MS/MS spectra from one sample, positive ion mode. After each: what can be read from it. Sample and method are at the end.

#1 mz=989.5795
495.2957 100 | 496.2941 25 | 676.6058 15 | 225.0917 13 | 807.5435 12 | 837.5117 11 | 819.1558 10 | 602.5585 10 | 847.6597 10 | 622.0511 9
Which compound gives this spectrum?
Tentative composition C56H77N8O8+. Another ion of the same compound would help confirm this. Estimated probability 0.62. Retention time: 2.3 min.
Assigned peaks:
225.0917: C15H13O2+

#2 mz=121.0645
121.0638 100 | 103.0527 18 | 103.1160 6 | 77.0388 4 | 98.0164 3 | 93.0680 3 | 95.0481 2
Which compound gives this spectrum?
Composition C8H9O+; not identified further. A better scan would help confirm this. Retention time: 2.4 min.

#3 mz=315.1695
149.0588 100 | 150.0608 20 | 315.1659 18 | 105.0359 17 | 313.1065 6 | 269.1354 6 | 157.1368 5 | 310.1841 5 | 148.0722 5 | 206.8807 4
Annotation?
Ion C18H23N2O3+, likely [M+H]+ of C18H22N2O3; structure open. A better scan would help confirm this. Estimated probability 0.77. Retention time: 2.5 min.
Assigned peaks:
149.0588: C9H9O2+

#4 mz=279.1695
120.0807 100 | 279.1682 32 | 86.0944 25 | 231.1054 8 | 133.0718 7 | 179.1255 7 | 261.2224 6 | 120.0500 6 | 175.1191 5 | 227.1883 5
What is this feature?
[M+H]+ of C15H22N2O3; a weak lead is Phenylalanylisoleucine, CCC(C)C(NC(=O)C(N)Cc1ccccc1)C(=O)O or something close to it. Class: Carboxylic acids and derivatives. Estimated probability 0.56. Retention time: 2.5 min.
Candidates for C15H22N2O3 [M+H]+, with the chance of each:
Phenylalanylisoleucine, CCC(C)C(NC(=O)C(N)Cc1ccccc1)C(=O)O 0.14
H-Phe-Leu-OH, CC(C)CC(NC(=O)C(N)Cc1ccccc1)C(=O)O 0.04
something else 0.82
Assigned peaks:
279.1682: C15H23N2O3+ precursor
120.0807: C8H10N+

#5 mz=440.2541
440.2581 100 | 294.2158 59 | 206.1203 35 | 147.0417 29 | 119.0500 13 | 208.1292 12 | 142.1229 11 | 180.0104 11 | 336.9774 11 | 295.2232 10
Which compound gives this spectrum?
Small ions: 142.1229 C8H16NO+. Formula: undetermined. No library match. Retention time: 2.5 min.

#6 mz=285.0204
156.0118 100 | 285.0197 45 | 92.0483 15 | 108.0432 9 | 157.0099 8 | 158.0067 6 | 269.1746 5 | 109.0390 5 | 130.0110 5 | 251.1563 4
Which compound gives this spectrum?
[M+H]+ of C10H9ClN4O2S; best candidate, uncertain: Sulfachloropyridazine, Nc1ccc(S(=O)(=O)Nc2ccc(Cl)nn2)cc1. Class: Benzene and substituted derivatives. A better scan would help confirm this. Estimated probability 0.54. Retention time: 2.5 min.
Candidates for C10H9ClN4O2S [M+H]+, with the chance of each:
Sulfachloropyridazine, Nc1ccc(S(=O)(=O)Nc2ccc(Cl)nn2)cc1 0.54
Sulfaclozine, Nc1ccc(S(=O)(=O)Nc2cncc(Cl)n2)cc1 0.33
sulfachlorpyrazine, Nc1ccc(S(=O)(=O)Nc2cnc(Cl)cn2)cc1 0.03
something else 0.10
Assigned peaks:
285.0197: C10H10ClN4O2S+ precursor
156.0118: C6H6NO2S+
109.0390: C5H5N2O+
92.0483: C6H6N+

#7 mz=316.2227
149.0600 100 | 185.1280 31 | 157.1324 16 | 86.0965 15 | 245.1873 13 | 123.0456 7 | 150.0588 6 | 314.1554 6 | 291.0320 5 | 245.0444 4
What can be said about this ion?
Ion C15H30N3O4+, likely [M+H]+ of C15H29N3O4; structure open. A better scan would help confirm this. Estimated probability 0.90. Retention time: 2.6 min.
Candidates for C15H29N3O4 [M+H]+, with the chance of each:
Ala-Leu-Leu, CC(C)CC(NC(=O)C(CC(C)C)NC(=O)C(C)N)C(=O)O 0.10
Ala-Leu-Ile, CCC(C)C(NC(=O)C(CC(C)C)NC(=O)C(C)N)C(=O)O 0.04
Ala-Ile-Ile, CCC(C)C(NC(=O)C(NC(=O)C(C)N)C(C)CC)C(=O)O 0.03
Ala-Ile-Leu, CCC(C)C(NC(=O)C(C)N)C(=O)NC(CC(C)C)C(=O)O 0.03
something else 0.80
Assigned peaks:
245.1873: C12H25N2O3+ (loss of C3H5NO)
185.1280: C9H17N2O2+
157.1324: C8H17N2O+
149.0600: C9H9O2+
86.0965: C5H12N+

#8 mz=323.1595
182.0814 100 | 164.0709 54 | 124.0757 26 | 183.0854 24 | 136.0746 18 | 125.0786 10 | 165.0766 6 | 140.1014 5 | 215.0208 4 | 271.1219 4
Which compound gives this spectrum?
Tentative composition C16H23N2O5+. Estimated probability 0.51. Retention time: 2.6 min.
Assigned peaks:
182.0814: C9H12NO3+
164.0709: C9H10NO2+
136.0746: C8H10NO+
124.0757: C7H10NO+

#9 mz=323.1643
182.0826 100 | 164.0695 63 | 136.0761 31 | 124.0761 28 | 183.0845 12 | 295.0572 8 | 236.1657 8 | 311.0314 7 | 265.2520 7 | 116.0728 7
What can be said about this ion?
Small ions: 136.0761 C8H10NO+, 124.0761 C7H10NO+. Formula: undetermined. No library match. Retention time: 2.6 min.

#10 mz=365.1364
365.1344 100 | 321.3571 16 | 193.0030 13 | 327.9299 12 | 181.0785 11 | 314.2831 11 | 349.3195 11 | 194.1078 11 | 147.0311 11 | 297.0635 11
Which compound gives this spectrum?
Tentative composition C20H22NaO5+. Another ion of the same compound would help confirm this. Some main peaks are unassigned, so the spectrum may be mixed. Retention time: 2.7 min.

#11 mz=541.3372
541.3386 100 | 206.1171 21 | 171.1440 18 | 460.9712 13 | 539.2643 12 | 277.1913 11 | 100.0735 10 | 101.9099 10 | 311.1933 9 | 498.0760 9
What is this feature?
Tentative composition C30H45N4O5+. A better scan would help confirm this. Retention time: 2.7 min.

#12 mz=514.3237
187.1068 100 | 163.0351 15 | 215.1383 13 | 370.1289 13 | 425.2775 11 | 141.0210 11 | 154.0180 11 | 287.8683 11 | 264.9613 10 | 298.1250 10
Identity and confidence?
Tentative composition C24H44N5O7+. A better scan would help confirm this. Estimated probability 0.71. Retention time: 2.7 min.
Assigned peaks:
298.1250: C12H18N4O5+•
215.1383: C10H19N2O3+
187.1068: C8H15N2O3+
163.0351: C4H7N2O5+

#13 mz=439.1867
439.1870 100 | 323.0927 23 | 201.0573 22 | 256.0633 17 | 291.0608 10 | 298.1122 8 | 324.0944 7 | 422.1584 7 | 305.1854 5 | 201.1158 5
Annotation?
Composition C24H27N2O6+; not identified further. A better scan would help confirm this. Retention time: 2.7 min.

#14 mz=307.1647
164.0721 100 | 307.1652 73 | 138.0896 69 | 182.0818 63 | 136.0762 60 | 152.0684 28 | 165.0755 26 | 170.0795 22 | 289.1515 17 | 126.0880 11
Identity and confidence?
Tentative composition C16H23N2O4+. A better scan would help confirm this. Retention time: 2.8 min.

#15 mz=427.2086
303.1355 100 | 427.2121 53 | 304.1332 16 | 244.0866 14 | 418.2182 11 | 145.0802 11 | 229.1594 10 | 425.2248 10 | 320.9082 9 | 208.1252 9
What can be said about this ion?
Formula: undetermined. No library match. Retention time: 2.8 min.

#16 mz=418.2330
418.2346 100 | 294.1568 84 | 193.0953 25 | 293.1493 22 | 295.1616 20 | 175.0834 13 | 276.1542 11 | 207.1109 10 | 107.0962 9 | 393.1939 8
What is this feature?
Tentative composition C23H28N7O+. A better scan would help confirm this. Estimated probability 0.70. Retention time: 2.9 min.
Candidates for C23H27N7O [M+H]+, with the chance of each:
O=C1NCC2(CCCC2)n2c1cc1cnc(Nc3ccc(N4CCCCC4)cn3)nc12 0.13
[C-]#[N+]c1c(C2CCNCC2)cc(Nc2cc(C)[nH]n2)nc1NCCOc1ccccc1 0.05
something else 0.82
Assigned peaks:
418.2346: C23H28N7O+ precursor
294.1568: C16H18N6+•
293.1493: C16H17N6+
207.1109: C9H13N5O+•
193.0953: C8H11N5O+•

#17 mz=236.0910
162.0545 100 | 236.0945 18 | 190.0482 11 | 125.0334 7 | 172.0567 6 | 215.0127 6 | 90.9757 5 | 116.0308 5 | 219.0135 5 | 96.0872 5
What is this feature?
Tentative composition C12H14NO4+. Estimated probability 0.55. Retention time: 2.9 min.
Assigned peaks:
162.0545: C9H8NO2+ (loss of C3H6O2)

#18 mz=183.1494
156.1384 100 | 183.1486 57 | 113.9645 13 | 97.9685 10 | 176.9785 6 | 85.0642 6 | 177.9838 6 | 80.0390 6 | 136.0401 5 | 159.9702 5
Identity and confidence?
Ion C10H19N2O+, likely [M+H]+ of C10H18N2O; structure open. A better scan would help confirm this. Estimated probability 0.86. Retention time: 3.0 min.
Assigned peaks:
183.1486: C10H19N2O+ precursor
156.1384: C9H18NO+ (loss of HCN)
85.0642: C5H9O+ (loss of C5H10N2)

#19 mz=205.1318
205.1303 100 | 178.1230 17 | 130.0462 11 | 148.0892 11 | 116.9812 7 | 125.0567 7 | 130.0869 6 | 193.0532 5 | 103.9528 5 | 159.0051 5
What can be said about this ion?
Composition C10H18N2NaO+; not identified further. A better scan would help confirm this. Retention time: 3.0 min.

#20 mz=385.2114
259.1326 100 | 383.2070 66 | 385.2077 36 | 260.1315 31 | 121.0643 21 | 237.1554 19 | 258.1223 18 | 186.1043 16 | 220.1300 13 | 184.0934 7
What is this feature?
Tentative composition C22H29N2O4+. A better scan would help confirm this. Retention time: 3.1 min.

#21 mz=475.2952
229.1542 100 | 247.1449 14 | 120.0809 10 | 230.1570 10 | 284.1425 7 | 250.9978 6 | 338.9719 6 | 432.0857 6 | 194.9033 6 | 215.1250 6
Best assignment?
Tentative composition C25H39N4O5+. A better scan would help confirm this. Estimated probability 0.75. Retention time: 3.1 min.
Assigned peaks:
247.1449: C14H19N2O2+
229.1542: C11H21N2O3+
120.0809: C8H10N+

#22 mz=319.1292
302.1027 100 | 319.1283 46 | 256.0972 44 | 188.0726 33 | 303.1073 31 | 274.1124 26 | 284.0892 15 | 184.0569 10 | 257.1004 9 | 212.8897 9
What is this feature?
Tentative composition C16H19N2O5+. Estimated probability 0.69. Retention time: 3.2 min.
Assigned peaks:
319.1283: C16H19N2O5+ precursor
302.1027: C16H16NO5+ (loss of NH3)
256.0972: C15H14NO3+ (loss of CH5NO2)

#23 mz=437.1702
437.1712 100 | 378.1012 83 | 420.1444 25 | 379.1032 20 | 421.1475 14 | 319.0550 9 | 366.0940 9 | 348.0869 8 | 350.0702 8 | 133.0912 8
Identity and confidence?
Tentative composition C24H25N2O6+. A better scan would help confirm this. Retention time: 3.2 min.

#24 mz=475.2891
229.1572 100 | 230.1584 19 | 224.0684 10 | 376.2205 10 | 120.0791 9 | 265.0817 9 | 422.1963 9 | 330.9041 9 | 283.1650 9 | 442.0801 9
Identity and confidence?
Tentative composition C25H39N4O5+. A better scan would help confirm this. Estimated probability 0.79. Retention time: 3.2 min.
Assigned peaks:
376.2205: C20H30N3O4+ (loss of C5H9NO)
283.1650: C14H23N2O4+
265.0817: C12H13N2O5+

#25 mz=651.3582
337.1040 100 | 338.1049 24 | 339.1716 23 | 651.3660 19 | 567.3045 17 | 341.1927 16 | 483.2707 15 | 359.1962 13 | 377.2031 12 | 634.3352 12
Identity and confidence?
Tentative composition C32H51N4O10+. A better scan would help confirm this. Estimated probability 0.53. Retention time: 3.2 min.
Assigned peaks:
651.3660: C32H51N4O10+ precursor
634.3352: C32H48N3O10+ (loss of NH3)
377.2031: C15H29N4O7+
359.1962: C20H27N2O4+
341.1927: C13H29N2O8+
337.1040: C15H17N2O7+

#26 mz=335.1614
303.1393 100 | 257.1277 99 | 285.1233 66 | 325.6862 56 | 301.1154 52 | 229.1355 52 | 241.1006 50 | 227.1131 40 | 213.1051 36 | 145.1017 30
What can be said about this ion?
Tentative composition C17H23N2O5+. A better scan would help confirm this. Retention time: 3.3 min.

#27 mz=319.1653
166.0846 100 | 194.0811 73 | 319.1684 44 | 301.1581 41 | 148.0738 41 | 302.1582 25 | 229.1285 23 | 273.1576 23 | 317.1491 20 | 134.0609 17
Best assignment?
Ion C17H23N2O4+, likely [M+H]+ of C17H22N2O4; structure open. Retention time: 3.3 min.

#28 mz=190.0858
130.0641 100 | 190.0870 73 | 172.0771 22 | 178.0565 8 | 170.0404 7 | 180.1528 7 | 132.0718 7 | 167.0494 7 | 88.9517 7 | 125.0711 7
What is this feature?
Ion C11H12NO2+, likely [M+H]+ of C11H11NO2; structure open. Estimated probability 0.89. Retention time: 3.3 min.
Candidates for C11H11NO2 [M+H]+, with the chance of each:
Indole-3-propionic acid, O=C(O)CCc1c[nH]c2ccccc12 0.33
something else 0.67
Assigned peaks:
190.0870: C11H12NO2+ precursor
130.0641: C9H8N+ (loss of C2H4O2)

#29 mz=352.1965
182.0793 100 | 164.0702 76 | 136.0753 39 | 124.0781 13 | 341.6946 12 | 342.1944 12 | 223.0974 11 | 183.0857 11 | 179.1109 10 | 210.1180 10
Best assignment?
Formula candidates: C15H30NO8+ 0.25. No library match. Retention time: 3.4 min.

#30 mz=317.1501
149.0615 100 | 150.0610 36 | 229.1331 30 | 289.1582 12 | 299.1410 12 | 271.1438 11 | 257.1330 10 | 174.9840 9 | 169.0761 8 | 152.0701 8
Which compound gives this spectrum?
Tentative composition C17H21N2O4+. Some main peaks are unassigned, so the spectrum may be mixed. Retention time: 3.4 min.

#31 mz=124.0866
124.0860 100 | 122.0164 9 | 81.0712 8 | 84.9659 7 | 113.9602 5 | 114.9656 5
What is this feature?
Tentative composition C6H10N3+. Retention time: 3.5 min.

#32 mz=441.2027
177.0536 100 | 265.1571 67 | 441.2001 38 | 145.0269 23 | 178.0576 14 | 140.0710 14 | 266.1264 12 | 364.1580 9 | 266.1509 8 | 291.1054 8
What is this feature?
[M+H]+ of C24H28N2O6, probably Diferuloyl putrescine, COc1cc(C=CC(=O)NCCCCNC(=O)C=Cc2ccc(O)c(OC)c2)ccc1O. Estimated probability 0.78. Retention time: 3.5 min.
Candidates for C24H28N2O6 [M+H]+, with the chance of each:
Diferuloyl putrescine, COc1cc(C=CC(=O)NCCCCNC(=O)C=Cc2ccc(O)c(OC)c2)ccc1O 0.78
something else 0.22
Assigned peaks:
441.2001: C24H29N2O6+ precursor
266.1264: C13H18N2O4+•
265.1571: C19H21O+
177.0536: C10H9O3+ feruloyl acylium
140.0710: C7H10NO2+

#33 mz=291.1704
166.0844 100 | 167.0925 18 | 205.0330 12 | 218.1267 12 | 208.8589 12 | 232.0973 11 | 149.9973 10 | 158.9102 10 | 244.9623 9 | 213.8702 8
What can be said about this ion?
Tentative composition C16H23N2O3+. A better scan would help confirm this. Some main peaks are unassigned, so the spectrum may be mixed. Retention time: 3.5 min.

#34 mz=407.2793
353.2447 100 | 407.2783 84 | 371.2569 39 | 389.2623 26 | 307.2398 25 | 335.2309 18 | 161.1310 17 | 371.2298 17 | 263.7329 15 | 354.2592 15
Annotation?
Mass differences fit 2 H2O to 371.2569. Formula: undetermined. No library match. Retention time: 3.6 min.

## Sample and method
Sample origin: Homo sapiens
Instrument: impact
Sample metadata: time: day 2; clinical group: healthy; material: feces; extract: ethanol-water (9:1); method: C18 reverse phase, ESI positive, Maxis Impact HD
Study: Malawi Legume Study
Tags: Stool, metabolomics
Accession: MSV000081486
